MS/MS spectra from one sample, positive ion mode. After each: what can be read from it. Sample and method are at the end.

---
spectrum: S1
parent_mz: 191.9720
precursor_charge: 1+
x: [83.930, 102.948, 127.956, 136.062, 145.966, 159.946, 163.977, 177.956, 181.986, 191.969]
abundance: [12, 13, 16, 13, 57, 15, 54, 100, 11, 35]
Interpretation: Likely inorganic or metal-containing ion. Retention time: 2.2 min.

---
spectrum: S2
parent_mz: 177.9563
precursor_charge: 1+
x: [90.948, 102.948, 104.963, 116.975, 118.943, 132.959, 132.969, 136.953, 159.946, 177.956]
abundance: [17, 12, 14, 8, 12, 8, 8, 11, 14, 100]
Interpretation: Likely inorganic or metal-containing ion. Retention time: 2.2 min.

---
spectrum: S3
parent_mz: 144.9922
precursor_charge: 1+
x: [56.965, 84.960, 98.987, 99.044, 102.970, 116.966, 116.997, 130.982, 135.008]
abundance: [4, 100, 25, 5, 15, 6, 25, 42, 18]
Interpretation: Likely inorganic or metal-containing ion. Retention time: 2.2 min.

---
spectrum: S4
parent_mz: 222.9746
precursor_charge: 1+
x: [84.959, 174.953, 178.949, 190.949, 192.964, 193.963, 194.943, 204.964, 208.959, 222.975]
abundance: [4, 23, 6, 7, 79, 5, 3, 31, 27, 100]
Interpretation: Likely inorganic or metal-containing ion. Retention time: 2.3 min.

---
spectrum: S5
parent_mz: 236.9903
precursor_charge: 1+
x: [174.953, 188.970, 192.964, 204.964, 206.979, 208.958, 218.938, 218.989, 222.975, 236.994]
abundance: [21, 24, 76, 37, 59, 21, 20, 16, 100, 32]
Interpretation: Likely inorganic or metal-containing ion. Retention time: 2.2 min.

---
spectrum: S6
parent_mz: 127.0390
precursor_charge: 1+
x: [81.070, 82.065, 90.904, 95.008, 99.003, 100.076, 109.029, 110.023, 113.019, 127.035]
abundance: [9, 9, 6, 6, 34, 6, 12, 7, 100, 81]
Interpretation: Mass differences fit H2O to 109.029. Retention time: 2.3 min.

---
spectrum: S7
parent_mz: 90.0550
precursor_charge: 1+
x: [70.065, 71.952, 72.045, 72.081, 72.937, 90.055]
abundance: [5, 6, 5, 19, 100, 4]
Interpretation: Ion formula C3H8NO2+; adduct and structure open. Much of the strong signal is not assigned to this ion. Retention time: 2.3 min.

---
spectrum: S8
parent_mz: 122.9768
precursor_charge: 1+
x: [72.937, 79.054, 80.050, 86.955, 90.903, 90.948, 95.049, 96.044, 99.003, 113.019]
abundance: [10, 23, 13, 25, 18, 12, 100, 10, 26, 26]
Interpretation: Mass differences fit 2 H2O to 86.955. Retention time: 2.2 min.

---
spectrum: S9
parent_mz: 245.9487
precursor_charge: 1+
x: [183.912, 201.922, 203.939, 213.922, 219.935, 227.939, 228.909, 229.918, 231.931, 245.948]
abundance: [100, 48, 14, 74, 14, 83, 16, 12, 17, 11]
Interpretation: Likely inorganic or metal-containing ion. Retention time: 2.3 min.

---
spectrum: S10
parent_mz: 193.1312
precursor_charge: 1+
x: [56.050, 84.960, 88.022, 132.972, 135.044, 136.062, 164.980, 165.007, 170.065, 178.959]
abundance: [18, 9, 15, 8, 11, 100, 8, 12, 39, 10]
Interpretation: No annotation. Retention time: 2.2 min.

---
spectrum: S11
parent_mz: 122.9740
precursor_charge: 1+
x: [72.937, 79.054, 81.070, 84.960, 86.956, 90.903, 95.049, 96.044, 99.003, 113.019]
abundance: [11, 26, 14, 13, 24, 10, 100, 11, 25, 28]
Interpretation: No confident match or formula. Retention time: 2.2 min.

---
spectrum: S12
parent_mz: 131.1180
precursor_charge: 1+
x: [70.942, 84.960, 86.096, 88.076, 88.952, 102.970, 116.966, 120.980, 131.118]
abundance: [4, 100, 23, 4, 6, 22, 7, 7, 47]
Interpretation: Likely inorganic or metal-containing ion. Retention time: 2.3 min.

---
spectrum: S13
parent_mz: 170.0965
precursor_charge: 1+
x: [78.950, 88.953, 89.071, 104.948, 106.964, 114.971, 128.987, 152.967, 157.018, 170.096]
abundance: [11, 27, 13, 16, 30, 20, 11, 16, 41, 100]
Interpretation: Tentative composition C12H12N+. Much of the strong signal is not assigned to this ion. Retention time: 2.3 min.

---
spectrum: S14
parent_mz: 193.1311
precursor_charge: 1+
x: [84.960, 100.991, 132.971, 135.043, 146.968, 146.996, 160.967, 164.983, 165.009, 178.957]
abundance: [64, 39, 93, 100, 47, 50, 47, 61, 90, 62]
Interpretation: Unknown. Retention time: 2.3 min.

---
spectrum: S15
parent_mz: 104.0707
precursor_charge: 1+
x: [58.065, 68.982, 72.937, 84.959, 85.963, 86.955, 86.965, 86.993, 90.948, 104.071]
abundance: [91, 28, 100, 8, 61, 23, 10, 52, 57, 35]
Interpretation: Ion C4H10NO2+, likely [M+H]+ of C4H9NO2; structure open. Much of the strong signal is not assigned to this ion. Retention time: 2.2 min.

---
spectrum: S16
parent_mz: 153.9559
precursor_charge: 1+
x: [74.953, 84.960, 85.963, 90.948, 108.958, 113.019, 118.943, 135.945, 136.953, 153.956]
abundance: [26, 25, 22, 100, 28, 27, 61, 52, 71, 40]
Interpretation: Likely inorganic or metal-containing ion. Retention time: 2.3 min.

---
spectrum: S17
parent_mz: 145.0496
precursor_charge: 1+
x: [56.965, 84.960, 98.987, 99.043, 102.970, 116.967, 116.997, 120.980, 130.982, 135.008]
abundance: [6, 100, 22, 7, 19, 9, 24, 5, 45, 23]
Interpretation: Tentative composition C6H9O4+. Much of the strong signal is not assigned to this ion. Retention time: 2.2 min.

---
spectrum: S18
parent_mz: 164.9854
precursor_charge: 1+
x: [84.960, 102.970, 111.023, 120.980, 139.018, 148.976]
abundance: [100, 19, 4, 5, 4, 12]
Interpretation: Likely inorganic or metal-containing ion. Retention time: 2.3 min.

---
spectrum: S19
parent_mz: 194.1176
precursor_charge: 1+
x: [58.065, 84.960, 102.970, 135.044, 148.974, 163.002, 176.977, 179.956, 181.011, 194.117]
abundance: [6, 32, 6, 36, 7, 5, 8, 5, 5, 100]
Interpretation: Ion formula C11H16NO2+; adduct and structure open. A better scan would help confirm this. Retention time: 2.2 min.

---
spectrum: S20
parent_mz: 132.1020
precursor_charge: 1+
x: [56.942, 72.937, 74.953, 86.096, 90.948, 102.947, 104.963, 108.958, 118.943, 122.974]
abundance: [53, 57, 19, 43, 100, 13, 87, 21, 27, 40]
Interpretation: Likely inorganic or metal-containing ion. Retention time: 2.2 min.

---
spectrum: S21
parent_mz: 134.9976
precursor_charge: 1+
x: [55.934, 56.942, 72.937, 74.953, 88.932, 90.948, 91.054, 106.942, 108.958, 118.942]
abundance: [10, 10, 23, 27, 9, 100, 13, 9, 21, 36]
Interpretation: Likely inorganic or metal-containing ion. Retention time: 2.3 min.

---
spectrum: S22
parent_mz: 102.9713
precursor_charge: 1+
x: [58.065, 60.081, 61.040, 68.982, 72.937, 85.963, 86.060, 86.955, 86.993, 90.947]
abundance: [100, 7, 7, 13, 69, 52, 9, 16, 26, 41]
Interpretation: Likely inorganic or metal-containing ion. Retention time: 2.3 min.

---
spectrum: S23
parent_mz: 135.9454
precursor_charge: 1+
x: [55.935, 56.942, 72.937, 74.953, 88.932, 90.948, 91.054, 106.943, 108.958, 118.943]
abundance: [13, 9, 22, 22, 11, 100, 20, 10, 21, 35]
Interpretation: Likely inorganic or metal-containing ion. Retention time: 2.3 min.

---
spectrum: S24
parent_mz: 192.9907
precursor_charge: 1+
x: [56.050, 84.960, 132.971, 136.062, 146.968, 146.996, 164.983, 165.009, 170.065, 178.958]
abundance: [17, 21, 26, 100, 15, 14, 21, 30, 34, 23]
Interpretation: Likely inorganic or metal-containing ion. A better scan would help confirm this. Retention time: 2.2 min.

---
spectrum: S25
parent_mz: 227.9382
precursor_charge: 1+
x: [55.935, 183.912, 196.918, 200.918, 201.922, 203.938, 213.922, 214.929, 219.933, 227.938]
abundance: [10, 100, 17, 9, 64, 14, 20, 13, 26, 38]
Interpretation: Probably not a sample metabolite as such: iron adduct ion, FeC6H5N2O2Cl+. Retention time: 2.3 min.

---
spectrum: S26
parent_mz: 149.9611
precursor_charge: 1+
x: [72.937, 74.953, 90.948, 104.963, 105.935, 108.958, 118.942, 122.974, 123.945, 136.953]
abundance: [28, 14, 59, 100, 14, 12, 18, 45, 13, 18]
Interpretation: Likely inorganic or metal-containing ion. Retention time: 2.3 min.

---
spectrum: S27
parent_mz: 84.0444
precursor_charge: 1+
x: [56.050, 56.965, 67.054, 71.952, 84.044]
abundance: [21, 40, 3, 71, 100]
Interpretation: Tentative composition C4H6NO+. The call may need more than this one scan. Retention time: 2.2 min.

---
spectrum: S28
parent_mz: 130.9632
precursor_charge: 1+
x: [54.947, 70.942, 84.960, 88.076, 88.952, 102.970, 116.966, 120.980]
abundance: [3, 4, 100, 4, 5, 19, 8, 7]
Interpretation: Likely inorganic or metal-containing ion. Retention time: 2.2 min.

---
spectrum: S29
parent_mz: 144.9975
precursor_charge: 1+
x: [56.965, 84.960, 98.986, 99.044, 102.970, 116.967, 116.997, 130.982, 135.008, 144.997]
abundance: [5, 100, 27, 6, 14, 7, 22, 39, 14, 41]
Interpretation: Likely inorganic or metal-containing ion. Retention time: 2.3 min.

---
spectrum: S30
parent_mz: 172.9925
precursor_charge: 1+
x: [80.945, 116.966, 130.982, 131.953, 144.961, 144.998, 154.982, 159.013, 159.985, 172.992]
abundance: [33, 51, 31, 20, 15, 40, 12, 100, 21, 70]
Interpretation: Likely inorganic or metal-containing ion. Retention time: 2.2 min.

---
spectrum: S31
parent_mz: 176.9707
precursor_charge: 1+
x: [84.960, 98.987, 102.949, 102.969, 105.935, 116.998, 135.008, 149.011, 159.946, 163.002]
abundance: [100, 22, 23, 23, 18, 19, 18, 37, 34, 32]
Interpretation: Likely inorganic or metal-containing ion. Retention time: 2.2 min.

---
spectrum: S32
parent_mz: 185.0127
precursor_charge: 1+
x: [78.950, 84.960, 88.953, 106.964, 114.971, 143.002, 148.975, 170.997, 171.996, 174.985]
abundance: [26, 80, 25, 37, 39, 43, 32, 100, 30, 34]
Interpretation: Likely inorganic or metal-containing ion. Retention time: 2.3 min.

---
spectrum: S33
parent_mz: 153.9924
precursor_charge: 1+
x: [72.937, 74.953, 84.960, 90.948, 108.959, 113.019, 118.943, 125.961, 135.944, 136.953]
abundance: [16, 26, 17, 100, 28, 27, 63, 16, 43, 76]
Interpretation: Likely inorganic or metal-containing ion. Retention time: 2.2 min.

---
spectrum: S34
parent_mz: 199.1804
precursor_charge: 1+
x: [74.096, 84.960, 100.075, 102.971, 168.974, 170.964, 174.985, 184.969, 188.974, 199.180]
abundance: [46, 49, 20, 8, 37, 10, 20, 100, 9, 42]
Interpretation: Ion C11H23N2O+, likely [M+H]+ of C11H22N2O; structure open. Much of the strong signal is not assigned to this ion. Retention time: 2.3 min.

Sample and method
Species: Mus musculus
MS platform: Q Exactive HF
Material: pancreatic islets
Dataset: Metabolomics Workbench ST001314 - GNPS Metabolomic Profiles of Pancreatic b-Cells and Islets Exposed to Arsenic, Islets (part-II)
